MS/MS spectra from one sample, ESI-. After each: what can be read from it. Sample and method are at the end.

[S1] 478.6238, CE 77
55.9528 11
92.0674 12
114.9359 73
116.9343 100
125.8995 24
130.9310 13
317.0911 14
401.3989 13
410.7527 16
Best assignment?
Likely inorganic or metal-containing ion. Confidence 0.80. RT = 7.5 min

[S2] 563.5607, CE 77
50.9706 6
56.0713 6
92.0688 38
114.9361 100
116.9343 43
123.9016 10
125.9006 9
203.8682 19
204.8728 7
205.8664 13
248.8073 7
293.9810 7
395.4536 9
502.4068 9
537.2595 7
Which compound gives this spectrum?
Likely inorganic or metal-containing ion. Confidence 0.80. RT = 7.4 min

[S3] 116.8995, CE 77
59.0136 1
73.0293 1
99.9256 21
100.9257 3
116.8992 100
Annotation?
Likely inorganic or metal-containing ion. Confidence 0.80. RT = 7.5 min

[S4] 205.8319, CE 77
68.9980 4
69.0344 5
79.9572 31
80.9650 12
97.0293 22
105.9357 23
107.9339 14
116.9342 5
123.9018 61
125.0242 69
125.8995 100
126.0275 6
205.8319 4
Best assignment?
Likely inorganic or metal-containing ion. Confidence 0.80. RT = 7.3 min

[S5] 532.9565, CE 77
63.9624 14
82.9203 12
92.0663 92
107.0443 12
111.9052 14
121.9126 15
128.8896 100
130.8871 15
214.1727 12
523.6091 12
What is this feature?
Likely inorganic or metal-containing ion. Confidence 0.65. RT = 7.4 min

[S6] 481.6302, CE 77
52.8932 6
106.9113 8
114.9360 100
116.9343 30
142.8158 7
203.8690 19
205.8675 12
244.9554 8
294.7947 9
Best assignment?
Likely inorganic or metal-containing ion. Confidence 0.65. RT = 7.4 min

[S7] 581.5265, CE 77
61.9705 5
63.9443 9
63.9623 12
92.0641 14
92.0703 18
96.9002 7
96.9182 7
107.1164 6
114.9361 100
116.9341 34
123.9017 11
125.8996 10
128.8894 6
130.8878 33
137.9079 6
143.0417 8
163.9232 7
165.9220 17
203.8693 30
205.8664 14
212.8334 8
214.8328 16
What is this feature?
Likely inorganic or metal-containing ion. Confidence 0.80. RT = 7.4 min

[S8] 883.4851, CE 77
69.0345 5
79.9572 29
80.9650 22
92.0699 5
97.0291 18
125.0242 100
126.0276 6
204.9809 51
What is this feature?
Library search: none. Formula: undetermined. RT = 7.4 min

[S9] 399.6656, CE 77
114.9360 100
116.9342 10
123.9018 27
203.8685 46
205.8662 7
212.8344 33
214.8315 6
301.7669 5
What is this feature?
Likely inorganic or metal-containing ion. Confidence 0.80. RT = 7.6 min

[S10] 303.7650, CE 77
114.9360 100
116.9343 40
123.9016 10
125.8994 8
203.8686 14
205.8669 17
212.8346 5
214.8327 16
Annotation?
Likely inorganic or metal-containing ion. Confidence 0.80. RT = 7.3 min

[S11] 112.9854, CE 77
68.9956 100 CF3- (loss of CO2)
What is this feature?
Tentatively Trifluoroacetic acid, O=C(O)C(F)(F)F (C2HF3O2, [M-H]-). Confidence 0.60. RT = 7.5 min.
Ranked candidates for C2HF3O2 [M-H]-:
- Trifluoroacetic acid, O=C(O)C(F)(F)F, p=0.60
- 2,2-difluoro-2-hydroxyacetyl fluoride, O=C(F)C(O)(F)F, p=0.07
- difluoromethyl carbonofluoridate, O=C(F)OC(F)F, p=0.04
- none of these, p=0.29

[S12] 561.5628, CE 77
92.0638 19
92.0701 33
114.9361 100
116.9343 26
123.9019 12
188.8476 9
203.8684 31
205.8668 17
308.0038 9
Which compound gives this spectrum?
Likely inorganic or metal-containing ion. Confidence 0.80. RT = 7.5 min

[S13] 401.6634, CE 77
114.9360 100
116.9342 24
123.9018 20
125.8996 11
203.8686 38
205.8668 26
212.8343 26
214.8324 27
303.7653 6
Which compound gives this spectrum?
Likely inorganic or metal-containing ion. Confidence 0.80. RT = 7.6 min

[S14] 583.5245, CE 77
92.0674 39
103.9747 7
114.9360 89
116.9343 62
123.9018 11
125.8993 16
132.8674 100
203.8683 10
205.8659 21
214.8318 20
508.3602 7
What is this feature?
Likely inorganic or metal-containing ion. Confidence 0.65. RT = 7.4 min

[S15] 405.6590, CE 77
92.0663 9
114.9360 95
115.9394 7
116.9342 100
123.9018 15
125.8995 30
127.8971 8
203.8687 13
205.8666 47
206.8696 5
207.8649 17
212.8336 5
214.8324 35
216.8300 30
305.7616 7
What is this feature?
Likely inorganic or metal-containing ion. Confidence 0.80. RT = 7.6 min

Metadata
Mass spectrometer: Thermo Q Exactive Orbitrap
Study design: Ovarian cancer cell lines OVCAR-5 and CaOV3 and their carboplatin-resistant derivatives were compared by untargeted metabolomics to find features of chemoresistance. Media-only controls, extraction blanks and pooled QCs were also run.
Sample: method: MS/MS negative mode; run type: pooled QC; chromatography: HILIC; SeQuant ZIC-pHILIC (150 x 4.2 mm, 5 um); material: Cultured cells
Data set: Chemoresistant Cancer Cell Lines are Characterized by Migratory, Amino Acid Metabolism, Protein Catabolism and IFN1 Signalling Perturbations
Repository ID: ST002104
